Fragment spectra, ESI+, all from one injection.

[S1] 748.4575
Mz 748.4584 Int 10000 C35H63N7NaO9+ precursor; Mz 635.3741 Int 2316 C29H52N6NaO8+; Mz 461.3098 Int 2113; Mz 348.2260 Int 993 C17H31N3NaO3+
Mz 590.3524 Int 783; Mz 362.2416 Int 739 C18H33N3NaO3+; Mz 70.0659 Int 643 C4H8N+; Mz 507.3150 Int 602
Mz 169.0585 Int 547 C5H10N2NaO3+; Mz 394.2309 Int 508; Mz 151.0479 Int 482 C5H8N2NaO2+; Mz 408.2469 Int 428
Mz 152.0318 Int 406; Mz 618.3472 Int 323 C29H49N5NaO8+; Mz 86.0970 Int 319 C5H12N+; Mz 376.2205 Int 272
Mz 390.2357 Int 228 C16H32N5O6+; Mz 346.2466 Int 224 C18H33N3NaO2+; Mz 589.3662 Int 211; Mz 488.3221 Int 186
Mz 349.2092 Int 171 C14H29N4O6+; Mz 489.3048 Int 170; Mz 248.1605 Int 163; Mz 363.2262 Int 159 C18H32N2NaO4+
Mz 184.0732 Int 153 C10H11NNaO+; Mz 332.2310 Int 152 C17H31N3NaO2+; Mz 262.1788 Int 149; Mz 282.1426 Int 148 C11H21N3NaO4+
Mz 475.3245 Int 143; Mz 123.0529 Int 140 C4H8N2NaO+; Mz 649.3865 Int 138; Mz 116.0708 Int 132 C5H10NO2+
Mz 72.0816 Int 128 C4H10N+; Mz 179.0429 Int 122 C6H8N2NaO3+; Mz 268.1281 Int 111; Mz 397.1883 Int 110
Result: Tentative composition C35H63N7NaO9+. Retention 10.6 min.

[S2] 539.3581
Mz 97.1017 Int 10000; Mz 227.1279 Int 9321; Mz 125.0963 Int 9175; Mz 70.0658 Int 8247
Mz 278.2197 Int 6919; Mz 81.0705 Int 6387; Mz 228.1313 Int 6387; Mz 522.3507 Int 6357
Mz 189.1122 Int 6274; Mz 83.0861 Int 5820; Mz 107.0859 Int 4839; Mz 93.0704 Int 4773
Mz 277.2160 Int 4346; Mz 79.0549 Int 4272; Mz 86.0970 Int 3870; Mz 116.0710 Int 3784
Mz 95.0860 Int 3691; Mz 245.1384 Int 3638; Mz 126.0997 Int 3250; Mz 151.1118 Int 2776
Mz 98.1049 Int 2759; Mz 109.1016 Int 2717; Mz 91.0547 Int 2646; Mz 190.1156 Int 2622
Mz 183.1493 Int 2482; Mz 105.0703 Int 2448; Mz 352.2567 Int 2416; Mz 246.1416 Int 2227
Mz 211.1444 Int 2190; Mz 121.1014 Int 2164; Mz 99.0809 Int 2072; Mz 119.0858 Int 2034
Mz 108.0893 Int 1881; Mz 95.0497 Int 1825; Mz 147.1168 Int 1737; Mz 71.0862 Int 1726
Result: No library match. No confident formula. Small ions: 151.1118 C10H15O+, 147.1168 C11H15+, 125.0963 C8H13O+, 121.1014 C9H13+, 119.0858 C9H11+, 116.0710 C5H10NO2+, 109.1016 C8H13+, 107.0859 C8H11+, 105.0703 C8H9+, 99.0809 C6H11O+, 97.1017 C7H13+, 95.0860 C7H11+, 95.0497 C6H7O+, 93.0704 C7H9+, 91.0547 C7H7+, 86.0970 C5H12N+, 83.0861 C6H11+, 81.0705 C6H9+. Retention 10.6 min.

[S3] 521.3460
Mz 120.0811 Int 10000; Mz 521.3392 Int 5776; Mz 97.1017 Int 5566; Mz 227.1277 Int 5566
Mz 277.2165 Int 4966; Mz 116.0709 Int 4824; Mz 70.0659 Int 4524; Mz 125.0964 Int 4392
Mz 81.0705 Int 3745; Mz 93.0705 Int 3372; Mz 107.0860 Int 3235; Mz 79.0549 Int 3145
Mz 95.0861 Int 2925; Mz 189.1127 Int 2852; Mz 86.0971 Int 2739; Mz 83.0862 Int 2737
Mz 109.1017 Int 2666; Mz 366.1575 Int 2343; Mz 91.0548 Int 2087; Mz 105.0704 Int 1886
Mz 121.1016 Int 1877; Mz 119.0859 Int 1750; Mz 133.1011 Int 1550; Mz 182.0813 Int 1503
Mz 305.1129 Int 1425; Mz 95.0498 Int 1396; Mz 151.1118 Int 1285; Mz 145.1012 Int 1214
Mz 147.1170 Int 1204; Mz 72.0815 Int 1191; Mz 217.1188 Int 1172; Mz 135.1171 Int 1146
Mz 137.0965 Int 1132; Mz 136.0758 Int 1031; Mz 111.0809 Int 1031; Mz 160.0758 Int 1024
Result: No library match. No confident formula. Small ions: 151.1118 C10H15O+, 147.1170 C11H15+, 145.1012 C11H13+, 137.0965 C9H13O+, 136.0758 C8H10NO+, 135.1171 C10H15+, 133.1011 C10H13+, 125.0964 C8H13O+, 121.1016 C9H13+, 120.0811 C8H10N+, 119.0859 C9H11+, 116.0709 C5H10NO2+, 111.0809 C7H11O+, 109.1017 C8H13+, 107.0860 C8H11+, 105.0704 C8H9+, 97.1017 C7H13+, 95.0861 C7H11+, 95.0498 C6H7O+, 93.0705 C7H9+, 91.0548 C7H7+, 86.0971 C5H12N+, 83.0862 C6H11+. Retention 10.6 min.

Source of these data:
Source given for the study: Streptomyces
MS platform: Q Exactive
Extract: methanol
Genotype: wild type
Medium: SY
Title: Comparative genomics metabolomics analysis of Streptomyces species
Tags: Clavulanic acid, Streptomyces, Microbial metabolomics
